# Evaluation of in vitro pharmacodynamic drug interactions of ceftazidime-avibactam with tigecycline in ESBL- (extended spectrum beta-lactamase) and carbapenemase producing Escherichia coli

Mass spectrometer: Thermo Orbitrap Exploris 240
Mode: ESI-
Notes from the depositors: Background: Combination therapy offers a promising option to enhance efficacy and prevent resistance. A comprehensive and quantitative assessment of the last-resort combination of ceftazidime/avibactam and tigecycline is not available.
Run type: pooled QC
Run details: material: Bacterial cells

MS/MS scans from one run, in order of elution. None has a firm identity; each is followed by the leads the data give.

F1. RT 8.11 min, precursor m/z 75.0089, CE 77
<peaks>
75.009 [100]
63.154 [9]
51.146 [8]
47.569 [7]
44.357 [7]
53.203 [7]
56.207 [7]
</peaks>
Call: Composition C2H3O3-; not identified further. This scan alone may not settle the call.

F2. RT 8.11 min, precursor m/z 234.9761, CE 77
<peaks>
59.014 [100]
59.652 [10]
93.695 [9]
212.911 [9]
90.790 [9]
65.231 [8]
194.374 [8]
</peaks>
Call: Likely inorganic or metal-containing ion. This scan alone may not settle the call. Confidence 0.78.

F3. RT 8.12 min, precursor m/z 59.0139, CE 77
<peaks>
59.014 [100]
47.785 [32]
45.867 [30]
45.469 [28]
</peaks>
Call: Composition C2H3O2-; not identified further. This scan alone may not settle the call.

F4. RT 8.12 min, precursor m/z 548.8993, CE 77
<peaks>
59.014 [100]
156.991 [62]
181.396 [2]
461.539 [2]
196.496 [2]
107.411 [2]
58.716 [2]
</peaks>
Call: Likely salt cluster ion: C6H12O18P2Na5-. This scan alone may not settle the call. Confidence 0.88.

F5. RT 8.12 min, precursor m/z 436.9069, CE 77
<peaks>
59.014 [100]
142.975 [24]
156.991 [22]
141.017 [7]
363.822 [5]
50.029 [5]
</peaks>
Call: Likely salt cluster ion: C5H7O14PNa5-. Confidence 0.85.

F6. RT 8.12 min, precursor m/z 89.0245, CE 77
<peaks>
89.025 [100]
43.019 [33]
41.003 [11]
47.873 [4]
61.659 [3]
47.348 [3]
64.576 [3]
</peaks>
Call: Composition C3H5O3-; not identified further. Confidence 1.00.
Peaks: m/z 41.003 C2HO- loss of CH4O2; m/z 43.019 C2H3O- loss of CH2O2; m/z 89.025 C3H5O3- precursor

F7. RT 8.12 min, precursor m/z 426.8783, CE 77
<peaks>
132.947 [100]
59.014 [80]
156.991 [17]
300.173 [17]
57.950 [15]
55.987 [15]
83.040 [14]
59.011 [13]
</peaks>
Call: Best ion formula, uncertain: C16H6BrCl2O5-. This scan alone may not settle the call.

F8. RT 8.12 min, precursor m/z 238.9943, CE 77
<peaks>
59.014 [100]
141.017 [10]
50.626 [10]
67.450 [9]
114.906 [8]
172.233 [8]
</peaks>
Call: Likely salt cluster ion: C4H9O8PNa-. This scan alone may not settle the call. Confidence 0.95.

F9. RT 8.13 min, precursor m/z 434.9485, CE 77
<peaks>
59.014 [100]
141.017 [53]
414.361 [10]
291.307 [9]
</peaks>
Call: Likely salt cluster ion: C8H15O12PNaK2-. This scan alone may not settle the call. Confidence 0.85.

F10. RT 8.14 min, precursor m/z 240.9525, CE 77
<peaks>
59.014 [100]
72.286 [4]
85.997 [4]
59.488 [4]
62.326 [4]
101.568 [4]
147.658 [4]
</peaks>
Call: Likely salt cluster ion: C5H7O6K2-. This scan alone may not settle the call. Confidence 0.95. The spectrum may be mixed.

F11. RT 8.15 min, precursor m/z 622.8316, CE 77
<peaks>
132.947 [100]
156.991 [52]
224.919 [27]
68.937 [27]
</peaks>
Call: Likely inorganic or metal-containing ion. Confidence 0.65.

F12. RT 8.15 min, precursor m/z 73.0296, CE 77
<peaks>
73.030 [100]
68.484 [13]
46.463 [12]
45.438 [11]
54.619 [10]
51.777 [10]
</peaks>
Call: Best ion formula, uncertain: C3H5O2-. This scan alone may not settle the call.

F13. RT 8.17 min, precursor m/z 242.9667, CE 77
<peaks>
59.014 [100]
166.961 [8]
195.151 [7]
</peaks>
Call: Best ion formula, uncertain: C9H8BrO3-. Confidence 0.59.
Chance of each structure for C9H9BrO3 [M-H]-: (3-bromo-4-hydroxyphenyl)methyl acetate, CC(=O)OCc1ccc(O)c(Br)c1 0.25; none of these 0.75
Peaks: m/z 59.014 C2H3O2- loss of C7H5BrO

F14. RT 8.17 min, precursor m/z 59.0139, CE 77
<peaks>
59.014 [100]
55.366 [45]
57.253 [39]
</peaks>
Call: Composition C2H3O2-; not identified further. This scan alone may not settle the call.

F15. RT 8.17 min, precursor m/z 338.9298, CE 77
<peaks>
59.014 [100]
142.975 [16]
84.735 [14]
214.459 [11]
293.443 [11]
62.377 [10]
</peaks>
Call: Likely salt cluster ion: C5H10O10PK2-. Confidence 0.94.

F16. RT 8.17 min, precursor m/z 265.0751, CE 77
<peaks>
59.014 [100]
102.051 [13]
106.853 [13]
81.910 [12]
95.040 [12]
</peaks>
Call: Best ion formula, uncertain: C10H17O6S-. This scan alone may not settle the call. Confidence 0.85.
Peaks: m/z 59.014 C2H3O2-

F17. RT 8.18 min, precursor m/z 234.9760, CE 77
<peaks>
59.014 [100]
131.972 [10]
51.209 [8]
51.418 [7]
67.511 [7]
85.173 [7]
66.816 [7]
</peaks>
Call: Likely inorganic or metal-containing ion. This scan alone may not settle the call. Confidence 0.78.

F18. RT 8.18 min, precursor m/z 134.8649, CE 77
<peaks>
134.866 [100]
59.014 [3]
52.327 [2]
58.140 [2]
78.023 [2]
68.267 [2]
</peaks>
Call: Likely inorganic or metal-containing ion. This scan alone may not settle the call. Confidence 0.78. The spectrum may be mixed.

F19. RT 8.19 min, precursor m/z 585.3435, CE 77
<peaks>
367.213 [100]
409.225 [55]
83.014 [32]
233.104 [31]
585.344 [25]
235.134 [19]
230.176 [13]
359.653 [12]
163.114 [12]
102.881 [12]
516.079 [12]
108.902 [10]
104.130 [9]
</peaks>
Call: [M-H]- of C34H50O8; probably Cc1cc(CCC(=O)OCCOCCOCCOC(=O)CCc2cc(C)c(O)c(C(C)(C)C)c2)cc(C(C)(C)C)c1O or a near isomer. Likely class: Benzene and substituted derivatives. Confidence 0.84.
Chance of each structure for C34H50O8 [M-H]-: Cc1cc(CCC(=O)OCCOCCOCCOC(=O)CCc2cc(C)c(O)c(C(C)(C)C)c2)cc(C(C)(C)C)c1O 0.33; CCCCc1cc(CCC(=O)OCCOCCOCCOC(=O)CCc2cc(C)c(O)c(CCCC)c2)cc(C)c1O 0.09; CCC(C)c1cc(CCC(=O)OCCOCCOCCOC(=O)CCc2cc(C)c(O)c(C(C)CC)c2)cc(C)c1O 0.06; none of these 0.52
Peaks: m/z 83.014 C4H3O2-; m/z 163.114 C11H15O-; m/z 233.104 C10H17O6-; m/z 235.134 C14H19O3-; m/z 367.213 C20H31O6-; m/z 409.225 C22H33O7- loss of C12H16O; m/z 585.344 C34H49O8- precursor

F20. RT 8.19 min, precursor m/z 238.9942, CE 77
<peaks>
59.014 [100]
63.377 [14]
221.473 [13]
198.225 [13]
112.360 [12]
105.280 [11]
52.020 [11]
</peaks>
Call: Likely salt cluster ion: C4H9O8PNa-. This scan alone may not settle the call. Confidence 0.95.

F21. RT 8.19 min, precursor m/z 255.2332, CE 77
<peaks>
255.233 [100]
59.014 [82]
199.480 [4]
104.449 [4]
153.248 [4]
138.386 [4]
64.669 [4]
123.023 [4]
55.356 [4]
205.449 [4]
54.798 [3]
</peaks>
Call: Ion C16H31O2-, likely [M-H]- of C16H32O2; structure open. This scan alone may not settle the call. Confidence 0.85. The spectrum may be mixed.
Chance of each structure for C16H32O2 [M-H]-: Tetradecyl acetate, CCCCCCCCCCCCCCOC(C)=O 0.19; tetradecan-2-yl acetate, CCCCCCCCCCCCC(C)OC(C)=O 0.03; none of these 0.78
Peaks: m/z 59.014 C2H3O2- loss of C14H28; m/z 255.233 C16H31O2- precursor

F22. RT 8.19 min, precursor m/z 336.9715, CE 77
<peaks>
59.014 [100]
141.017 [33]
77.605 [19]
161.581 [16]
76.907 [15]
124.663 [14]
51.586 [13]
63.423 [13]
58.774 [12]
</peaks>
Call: Likely salt cluster ion: C8H12O8NaK2-. This scan alone may not settle the call. Confidence 0.77.

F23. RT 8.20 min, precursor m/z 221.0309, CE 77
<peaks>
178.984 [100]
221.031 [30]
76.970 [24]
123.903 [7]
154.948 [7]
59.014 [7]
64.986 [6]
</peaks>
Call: Likely inorganic or metal-containing ion. Confidence 0.80.

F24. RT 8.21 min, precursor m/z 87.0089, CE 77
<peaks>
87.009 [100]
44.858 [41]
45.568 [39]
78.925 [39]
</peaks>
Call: Best ion formula, uncertain: C3H3O3-. This scan alone may not settle the call. Some main peaks are unassigned, so the spectrum may be mixed.

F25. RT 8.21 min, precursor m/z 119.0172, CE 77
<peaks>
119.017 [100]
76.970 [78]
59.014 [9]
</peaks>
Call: Composition C4H7O2S-; not identified further. This scan alone may not settle the call. Confidence 0.90. The spectrum may be mixed.
Peaks: m/z 59.014 C2H3O2- loss of C2H4S; m/z 76.970 CHO2S- loss of C3H6; m/z 119.017 C4H7O2S- precursor

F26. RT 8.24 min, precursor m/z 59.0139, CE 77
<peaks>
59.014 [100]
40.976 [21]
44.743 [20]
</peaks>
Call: Composition C2H3O2-; not identified further. This scan alone may not settle the call.

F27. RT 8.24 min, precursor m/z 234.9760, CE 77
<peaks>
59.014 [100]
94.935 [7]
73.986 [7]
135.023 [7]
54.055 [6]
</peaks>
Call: Likely inorganic or metal-containing ion. This scan alone may not settle the call. Confidence 0.78.

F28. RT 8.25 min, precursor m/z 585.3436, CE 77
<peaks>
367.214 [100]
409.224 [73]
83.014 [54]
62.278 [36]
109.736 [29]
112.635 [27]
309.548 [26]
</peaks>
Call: [M-H]- of C34H50O8; a weak lead is Cc1cc(CCC(=O)OCCOCCOCCOC(=O)CCc2cc(C)c(O)c(C(C)(C)C)c2)cc(C(C)(C)C)c1O or something close to it. Likely class: Benzene and substituted derivatives. Confidence 0.54.
Chance of each structure for C34H50O8 [M-H]-: Cc1cc(CCC(=O)OCCOCCOCCOC(=O)CCc2cc(C)c(O)c(C(C)(C)C)c2)cc(C(C)(C)C)c1O 0.13; none of these 0.87
Peaks: m/z 83.014 C4H3O2-; m/z 367.214 C20H31O6-; m/z 409.224 C22H33O7- loss of C12H16O

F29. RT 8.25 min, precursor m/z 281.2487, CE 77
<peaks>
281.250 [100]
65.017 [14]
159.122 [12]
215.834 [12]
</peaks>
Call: Composition C18H33O2-; not identified further.
